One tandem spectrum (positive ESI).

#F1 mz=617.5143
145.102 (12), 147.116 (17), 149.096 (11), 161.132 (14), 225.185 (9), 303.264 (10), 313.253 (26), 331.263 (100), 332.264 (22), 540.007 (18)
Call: Likely formula C39H68O5 ([M+H]+, ion C39H69O5+). Confidence 0.80. RT 7.2 min.
Annotated peaks: 149.096 = C10H13O+ | 225.185 = C14H25O2+ | 313.253 = C22H33O+ | 331.263 = C22H35O2+

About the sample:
Acquired on: maXis
Study design: Synthetic mixtures of acyl esters were made by esterification with fatty acids of different chain lengths and analysed by LC-MS/MS to create reference MS/MS spectra. These spectra support reverse metabolomics searches of public data. No biological comparison is designed.
Preparation in this study: Chemically synthesized acyl ester mixtures; LC-MS/MS on Bruker maXis HD Q-ToF, Kinetex polar C18 column, water/acetonitrile with 0.1% formic acid gradient, positive mode.
Method: LC-MS/MS, maXis Q-ToF, positive mode
Run type: standard
Material: synthetic acyl ester mixture with fatty acid C22:3
Study: Synthetic mixtures of acyl esters
Keywords: acyl esters, lipid
